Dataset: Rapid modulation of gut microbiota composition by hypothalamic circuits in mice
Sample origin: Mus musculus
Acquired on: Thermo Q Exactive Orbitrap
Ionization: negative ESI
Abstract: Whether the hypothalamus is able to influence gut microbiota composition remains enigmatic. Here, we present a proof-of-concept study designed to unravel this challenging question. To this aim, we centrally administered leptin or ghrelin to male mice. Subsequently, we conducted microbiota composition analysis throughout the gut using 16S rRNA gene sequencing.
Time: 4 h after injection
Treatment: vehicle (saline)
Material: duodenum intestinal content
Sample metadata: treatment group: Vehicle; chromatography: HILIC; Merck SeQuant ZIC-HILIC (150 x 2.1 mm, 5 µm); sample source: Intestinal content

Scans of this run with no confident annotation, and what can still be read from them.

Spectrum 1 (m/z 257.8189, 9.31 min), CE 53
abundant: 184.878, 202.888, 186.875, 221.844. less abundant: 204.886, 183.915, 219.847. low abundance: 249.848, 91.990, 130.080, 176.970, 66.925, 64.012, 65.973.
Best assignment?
Likely inorganic or metal-containing ion. (p = 0.80)

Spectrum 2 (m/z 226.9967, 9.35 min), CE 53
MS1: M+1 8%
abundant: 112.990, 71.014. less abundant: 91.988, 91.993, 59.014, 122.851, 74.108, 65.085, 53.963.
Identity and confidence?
By mass alone: 71.014 C3H3O2-, 59.014 C2H3O2-. Formula: undetermined. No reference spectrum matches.

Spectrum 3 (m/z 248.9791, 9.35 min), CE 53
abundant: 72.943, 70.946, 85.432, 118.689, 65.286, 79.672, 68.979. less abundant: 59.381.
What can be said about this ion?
Likely inorganic or metal-containing ion. This scan alone may not settle the call. (p = 0.78)

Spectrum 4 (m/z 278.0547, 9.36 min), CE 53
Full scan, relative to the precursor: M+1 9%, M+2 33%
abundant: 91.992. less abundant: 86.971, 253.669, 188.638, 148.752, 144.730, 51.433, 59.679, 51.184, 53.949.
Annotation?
Tentatively Cidofovir, Nc1ccn(CC(CO)OCP(=O)(O)O)c(=O)n1 (C8H14N3O6P, [M-H]-). Much of the strong signal is not assigned to this ion.

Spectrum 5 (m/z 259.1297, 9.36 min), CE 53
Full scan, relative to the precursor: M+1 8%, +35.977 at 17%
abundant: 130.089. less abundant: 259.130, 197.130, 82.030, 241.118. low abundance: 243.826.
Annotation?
C11H19N2O5-; most likely C11H20N2O5 as [M-H]-. No structure assigned. Much of the strong signal is not assigned to this ion.

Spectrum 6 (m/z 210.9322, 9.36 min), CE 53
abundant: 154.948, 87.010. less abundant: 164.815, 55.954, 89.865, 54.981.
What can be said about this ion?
Likely inorganic or metal-containing ion. (p = 0.65)

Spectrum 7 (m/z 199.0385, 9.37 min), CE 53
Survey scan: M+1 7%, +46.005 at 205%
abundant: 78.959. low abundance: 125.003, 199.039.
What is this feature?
Likely inorganic or metal-containing ion. This scan alone may not settle the call. (p = 0.78)

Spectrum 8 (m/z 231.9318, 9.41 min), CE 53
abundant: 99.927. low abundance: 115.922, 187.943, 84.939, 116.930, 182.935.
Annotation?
Likely inorganic or metal-containing ion. (p = 0.80)

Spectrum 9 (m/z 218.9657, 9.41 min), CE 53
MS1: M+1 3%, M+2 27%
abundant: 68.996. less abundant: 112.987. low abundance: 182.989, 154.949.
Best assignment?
C3H2ClF6O2-; most likely C3H2F6O2 as [M+Cl]-. No structure assigned. (p = 0.84).
Annotated peaks: 68.996 CF3- loss of C2H2ClF3O2 | 182.989 C3HF6O2- loss of HCl
Structure candidates for C3H2F6O2 [M+Cl]-, most likely first: 1,1,1,3,3,3-hexafluoropropane-2,2-diol, OC(O)(C(F)(F)F)C(F)(F)F (57%) | none of these (43%)

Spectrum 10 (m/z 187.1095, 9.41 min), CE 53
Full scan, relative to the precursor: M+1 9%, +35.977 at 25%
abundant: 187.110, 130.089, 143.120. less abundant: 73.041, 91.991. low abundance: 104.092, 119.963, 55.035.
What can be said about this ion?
C8H15N2O3-; most likely C8H16N2O3 as [M-H]-. No structure assigned. Class: Carboxylic acids and derivatives. (p = 0.91).
Annotated peaks: 73.041 C2H5N2O- loss of C6H10O2 | 143.120 C7H15N2O- loss of CO2 | 187.110 C8H15N2O3- (precursor)
Structure candidates for C8H16N2O3 [M-H]-, most likely first: Gly-Leu, CC(C)CC(NC(=O)CN)C(=O)O (26%) | none of these (74%)

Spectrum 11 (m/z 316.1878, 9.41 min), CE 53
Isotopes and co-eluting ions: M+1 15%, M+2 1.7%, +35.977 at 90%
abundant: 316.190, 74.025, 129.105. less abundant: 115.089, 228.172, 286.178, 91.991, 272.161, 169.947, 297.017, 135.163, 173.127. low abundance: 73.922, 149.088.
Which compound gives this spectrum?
C14H26N3O5-; most likely C14H27N3O5 as [M-H]-. No structure assigned. This scan alone may not settle the call. (p = 0.87).
Annotated peaks: 74.025 C2H4NO2- | 115.089 C5H11N2O- | 228.172 C11H22N3O2- loss of C3H4O3 | 272.161 C12H22N3O4- loss of C2H4O | 286.178 C13H24N3O4- loss of CH2O | 316.190 C14H26N3O5- (precursor)

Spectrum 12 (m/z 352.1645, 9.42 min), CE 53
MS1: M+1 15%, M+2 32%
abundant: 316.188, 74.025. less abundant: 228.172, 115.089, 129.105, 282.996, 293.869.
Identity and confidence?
C14H27ClN3O5-; most likely C14H27N3O5 as [M+Cl]-. No structure assigned. This ion alone may not settle the call. (p = 0.87).
Annotated peaks: 74.025 C2H4NO2- | 228.172 C11H22N3O2- loss of C3H5ClO3 | 316.188 C14H26N3O5- loss of HCl

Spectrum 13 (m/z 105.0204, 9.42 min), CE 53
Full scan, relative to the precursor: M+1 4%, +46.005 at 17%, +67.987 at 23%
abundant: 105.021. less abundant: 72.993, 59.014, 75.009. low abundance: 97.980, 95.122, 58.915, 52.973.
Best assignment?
Losses from the precursor: CH2O to 75.009, CH4O to 72.993. By mass alone: 75.009 C2H3O3-, 72.993 C2HO3-, 59.014 C2H3O2-. Formula: undetermined. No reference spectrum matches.

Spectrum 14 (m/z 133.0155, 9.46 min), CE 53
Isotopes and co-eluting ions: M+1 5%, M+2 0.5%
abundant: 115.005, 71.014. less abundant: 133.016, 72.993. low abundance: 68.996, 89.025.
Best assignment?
Ion formula probably C5HN4O-. This scan alone may not settle the call.

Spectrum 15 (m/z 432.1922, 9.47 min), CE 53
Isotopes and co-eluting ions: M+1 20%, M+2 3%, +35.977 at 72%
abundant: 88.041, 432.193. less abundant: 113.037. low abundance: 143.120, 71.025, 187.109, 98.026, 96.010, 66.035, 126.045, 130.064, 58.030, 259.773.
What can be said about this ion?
By mass alone: 71.025 C2H3N2O-, 66.035 C4H4N-, 58.030 C2H4NO-. Formula: undetermined. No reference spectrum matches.

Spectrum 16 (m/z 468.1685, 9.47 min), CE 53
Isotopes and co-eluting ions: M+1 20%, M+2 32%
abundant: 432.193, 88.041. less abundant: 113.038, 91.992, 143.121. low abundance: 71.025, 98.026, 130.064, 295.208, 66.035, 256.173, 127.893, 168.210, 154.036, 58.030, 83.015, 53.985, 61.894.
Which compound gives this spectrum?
Losses from the precursor: HCl to 432.193. By mass alone: 71.025 C2H3N2O-, 66.035 C4H4N-, 58.030 C2H4NO-. Formula: undetermined. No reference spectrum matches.
